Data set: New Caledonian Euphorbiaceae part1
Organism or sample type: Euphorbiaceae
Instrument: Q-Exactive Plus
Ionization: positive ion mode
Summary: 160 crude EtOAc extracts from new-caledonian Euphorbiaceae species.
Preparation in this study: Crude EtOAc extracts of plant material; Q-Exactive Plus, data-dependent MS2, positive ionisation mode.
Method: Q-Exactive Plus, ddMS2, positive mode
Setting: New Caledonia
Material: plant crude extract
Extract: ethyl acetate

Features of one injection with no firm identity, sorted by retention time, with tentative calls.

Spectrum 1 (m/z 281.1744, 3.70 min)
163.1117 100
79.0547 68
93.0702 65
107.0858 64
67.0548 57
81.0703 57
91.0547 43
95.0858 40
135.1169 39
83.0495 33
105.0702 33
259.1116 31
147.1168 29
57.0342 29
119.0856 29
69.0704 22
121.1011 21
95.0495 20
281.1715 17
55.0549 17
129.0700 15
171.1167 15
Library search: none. No confident formula. By mass alone: 163.1117 C11H15O+, 147.1168 C11H15+, 119.0856 C9H11+, 107.0858 C8H11+, 105.0702 C8H9+, 95.0858 C7H11+, 95.0495 C6H7O+, 93.0702 C7H9+, 91.0547 C7H7+, 83.0495 C5H7O+, 81.0703 C6H9+, 79.0547 C6H7+, 69.0704 C5H9+, 67.0548 C5H7+, 57.0342 C3H5O+, 55.0549 C4H7+. Often a marker: 91.0547 (benzyl or tropylium); isomers are possible.

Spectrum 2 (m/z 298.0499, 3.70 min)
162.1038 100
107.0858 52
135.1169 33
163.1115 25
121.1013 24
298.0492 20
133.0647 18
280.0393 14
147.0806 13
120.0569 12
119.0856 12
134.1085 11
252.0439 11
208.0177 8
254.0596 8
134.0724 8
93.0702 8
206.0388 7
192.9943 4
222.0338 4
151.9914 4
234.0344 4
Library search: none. No confident formula. By mass alone: 119.0856 C9H11+, 107.0858 C8H11+, 93.0702 C7H9+.

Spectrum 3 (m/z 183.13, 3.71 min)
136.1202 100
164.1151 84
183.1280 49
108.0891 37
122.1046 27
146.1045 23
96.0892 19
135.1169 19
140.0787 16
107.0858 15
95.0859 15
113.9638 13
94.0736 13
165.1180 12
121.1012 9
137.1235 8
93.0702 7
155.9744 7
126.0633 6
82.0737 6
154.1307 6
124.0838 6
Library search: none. No confident formula.

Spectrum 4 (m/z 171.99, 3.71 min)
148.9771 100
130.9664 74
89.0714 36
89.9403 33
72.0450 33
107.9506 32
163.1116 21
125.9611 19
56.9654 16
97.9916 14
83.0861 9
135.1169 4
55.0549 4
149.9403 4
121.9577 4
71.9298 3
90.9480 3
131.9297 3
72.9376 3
Likely inorganic or metal-containing ion. (p = 0.80)

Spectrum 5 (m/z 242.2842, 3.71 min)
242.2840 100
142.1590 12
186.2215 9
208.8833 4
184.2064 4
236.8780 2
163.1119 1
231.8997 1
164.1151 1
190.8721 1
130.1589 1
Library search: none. No confident formula. By mass alone: 142.1590 C9H20N+.

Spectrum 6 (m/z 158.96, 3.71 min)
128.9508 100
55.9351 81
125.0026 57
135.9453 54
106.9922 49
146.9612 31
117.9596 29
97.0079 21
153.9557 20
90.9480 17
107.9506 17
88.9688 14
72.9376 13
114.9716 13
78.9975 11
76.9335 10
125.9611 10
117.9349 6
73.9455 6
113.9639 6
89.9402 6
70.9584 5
Likely inorganic or metal-containing ion. (p = 0.80)

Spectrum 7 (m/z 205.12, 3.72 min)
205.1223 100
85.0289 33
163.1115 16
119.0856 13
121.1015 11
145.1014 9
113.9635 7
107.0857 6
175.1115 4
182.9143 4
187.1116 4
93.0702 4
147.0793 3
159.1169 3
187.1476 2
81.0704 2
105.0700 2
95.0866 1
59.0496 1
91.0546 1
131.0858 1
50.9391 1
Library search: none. No confident formula. By mass alone: 107.0857 C8H11+, 93.0702 C7H9+, 85.0289 C4H5O2+.

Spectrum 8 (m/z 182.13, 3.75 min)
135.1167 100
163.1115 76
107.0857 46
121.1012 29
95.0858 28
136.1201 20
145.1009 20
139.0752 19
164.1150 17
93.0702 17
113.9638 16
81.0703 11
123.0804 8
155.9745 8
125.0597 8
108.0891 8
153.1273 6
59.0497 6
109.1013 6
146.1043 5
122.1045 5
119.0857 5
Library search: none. No confident formula. By mass alone: 153.1273 C10H17O+, 125.0597 C7H9O2+, 123.0804 C8H11O+, 109.1013 C8H13+, 107.0857 C8H11+, 95.0858 C7H11+, 93.0702 C7H9+, 81.0703 C6H9+, 59.0497 C3H7O+.

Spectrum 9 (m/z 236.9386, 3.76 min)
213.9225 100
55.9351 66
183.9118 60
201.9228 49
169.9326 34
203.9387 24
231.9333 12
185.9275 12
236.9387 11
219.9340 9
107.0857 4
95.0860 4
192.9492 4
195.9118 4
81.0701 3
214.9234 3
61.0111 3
Likely inorganic or metal-containing ion. (p = 0.80)

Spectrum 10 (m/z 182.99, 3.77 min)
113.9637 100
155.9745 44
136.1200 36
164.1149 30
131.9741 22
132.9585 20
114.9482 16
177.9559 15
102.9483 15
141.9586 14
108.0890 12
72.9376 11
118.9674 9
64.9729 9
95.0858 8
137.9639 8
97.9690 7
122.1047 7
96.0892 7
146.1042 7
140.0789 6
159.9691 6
Likely inorganic or metal-containing ion. (p = 0.80)

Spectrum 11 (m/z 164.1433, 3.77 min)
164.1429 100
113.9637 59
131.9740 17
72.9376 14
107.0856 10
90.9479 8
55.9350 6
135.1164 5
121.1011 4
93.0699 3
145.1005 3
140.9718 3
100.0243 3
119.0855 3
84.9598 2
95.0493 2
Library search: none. No confident formula. By mass alone: 107.0856 C8H11+, 93.0699 C7H9+.

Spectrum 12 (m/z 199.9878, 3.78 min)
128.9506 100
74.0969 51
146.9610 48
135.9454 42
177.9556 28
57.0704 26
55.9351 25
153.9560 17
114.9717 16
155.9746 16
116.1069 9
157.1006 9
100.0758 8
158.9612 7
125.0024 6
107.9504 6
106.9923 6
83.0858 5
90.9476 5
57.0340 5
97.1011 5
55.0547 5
Probably not a sample metabolite as such: iron adduct ion, FeC5H8N2O3+. (p = 0.96)

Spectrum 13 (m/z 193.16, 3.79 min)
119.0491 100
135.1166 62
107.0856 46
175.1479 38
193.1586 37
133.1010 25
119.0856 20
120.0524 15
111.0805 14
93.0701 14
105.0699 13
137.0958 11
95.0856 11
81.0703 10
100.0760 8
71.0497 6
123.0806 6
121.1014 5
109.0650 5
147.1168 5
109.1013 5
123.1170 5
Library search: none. No confident formula. By mass alone: 147.1168 C11H15+, 123.0806 C8H11O+, 119.0856 C9H11+, 111.0805 C7H11O+, 109.0650 C7H9O+, 107.0856 C8H11+, 105.0699 C8H9+, 95.0856 C7H11+, 93.0701 C7H9+, 81.0703 C6H9+, 71.0497 C4H7O+.

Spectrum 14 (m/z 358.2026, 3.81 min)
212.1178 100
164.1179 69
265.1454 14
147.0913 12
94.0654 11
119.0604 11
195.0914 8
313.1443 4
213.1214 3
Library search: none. No confident formula. By mass alone: 164.1179 C9H14N3+, 147.0913 C9H11N2+, 119.0604 C7H7N2+, 94.0654 C6H8N+.

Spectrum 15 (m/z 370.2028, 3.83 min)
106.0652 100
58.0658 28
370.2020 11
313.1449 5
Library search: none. No confident formula. By mass alone: 106.0652 C7H8N+, 58.0658 C3H8N+.

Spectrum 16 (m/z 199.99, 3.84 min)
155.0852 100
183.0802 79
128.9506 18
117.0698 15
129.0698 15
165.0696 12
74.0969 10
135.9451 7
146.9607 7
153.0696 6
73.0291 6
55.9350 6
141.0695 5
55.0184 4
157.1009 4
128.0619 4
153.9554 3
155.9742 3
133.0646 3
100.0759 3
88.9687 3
Probably not a sample metabolite as such: iron adduct ion, FeC4H13O3Cl+. A better scan would help confirm this. (p = 0.92)

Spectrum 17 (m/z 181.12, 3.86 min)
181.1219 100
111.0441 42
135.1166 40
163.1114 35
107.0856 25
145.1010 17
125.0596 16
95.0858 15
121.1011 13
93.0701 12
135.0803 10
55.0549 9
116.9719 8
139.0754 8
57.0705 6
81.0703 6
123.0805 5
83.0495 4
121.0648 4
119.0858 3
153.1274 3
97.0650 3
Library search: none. No confident formula. By mass alone: 123.0805 C8H11O+, 121.0648 C8H9O+, 107.0856 C8H11+, 57.0705 C4H9+, 55.0549 C4H7+.

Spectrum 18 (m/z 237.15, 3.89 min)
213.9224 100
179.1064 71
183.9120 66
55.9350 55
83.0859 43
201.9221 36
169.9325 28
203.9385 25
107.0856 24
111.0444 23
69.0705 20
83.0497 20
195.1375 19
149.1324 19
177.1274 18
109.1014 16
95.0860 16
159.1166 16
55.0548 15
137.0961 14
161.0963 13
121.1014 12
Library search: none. No confident formula. By mass alone: 159.1166 C12H15+, 149.1324 C11H17+, 137.0961 C9H13O+, 111.0444 C6H7O2+, 109.1014 C8H13+, 107.0856 C8H11+, 95.0860 C7H11+, 83.0859 C6H11+, 83.0497 C5H7O+, 69.0705 C5H9+, 55.0548 C4H7+.

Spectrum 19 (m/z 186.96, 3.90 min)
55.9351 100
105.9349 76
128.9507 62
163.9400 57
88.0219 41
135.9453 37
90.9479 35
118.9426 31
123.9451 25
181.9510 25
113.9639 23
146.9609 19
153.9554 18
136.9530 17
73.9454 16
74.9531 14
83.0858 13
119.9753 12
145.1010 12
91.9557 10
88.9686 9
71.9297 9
Likely inorganic or metal-containing ion. (p = 0.80)

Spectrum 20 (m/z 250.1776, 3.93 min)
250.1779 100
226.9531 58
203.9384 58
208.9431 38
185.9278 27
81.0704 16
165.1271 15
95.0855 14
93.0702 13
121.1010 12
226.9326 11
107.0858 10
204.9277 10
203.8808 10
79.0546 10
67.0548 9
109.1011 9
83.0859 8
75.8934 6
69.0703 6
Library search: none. No confident formula. By mass alone: 109.1011 C8H13+, 95.0855 C7H11+, 83.0859 C6H11+, 81.0704 C6H9+, 69.0703 C5H9+, 67.0548 C5H7+.

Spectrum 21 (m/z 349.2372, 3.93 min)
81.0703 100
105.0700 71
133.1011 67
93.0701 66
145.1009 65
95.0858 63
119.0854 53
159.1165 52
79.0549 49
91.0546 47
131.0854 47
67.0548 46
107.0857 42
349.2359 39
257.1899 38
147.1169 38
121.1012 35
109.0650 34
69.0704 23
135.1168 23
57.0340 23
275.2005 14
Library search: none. No confident formula. By mass alone: 159.1165 C12H15+, 147.1169 C11H15+, 145.1009 C11H13+, 131.0854 C10H11+, 119.0854 C9H11+, 109.0650 C7H9O+, 107.0857 C8H11+, 105.0700 C8H9+, 95.0858 C7H11+, 93.0701 C7H9+, 91.0546 C7H7+, 81.0703 C6H9+, 79.0549 C6H7+, 69.0704 C5H9+, 67.0548 C5H7+, 57.0340 C3H5O+. Often a marker: 91.0546 (benzyl or tropylium); isomers are possible.

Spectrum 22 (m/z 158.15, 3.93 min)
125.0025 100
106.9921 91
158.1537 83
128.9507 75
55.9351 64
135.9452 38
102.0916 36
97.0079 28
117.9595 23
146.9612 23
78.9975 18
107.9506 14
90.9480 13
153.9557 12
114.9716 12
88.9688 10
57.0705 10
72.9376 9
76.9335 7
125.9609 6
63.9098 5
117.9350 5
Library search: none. No confident formula.
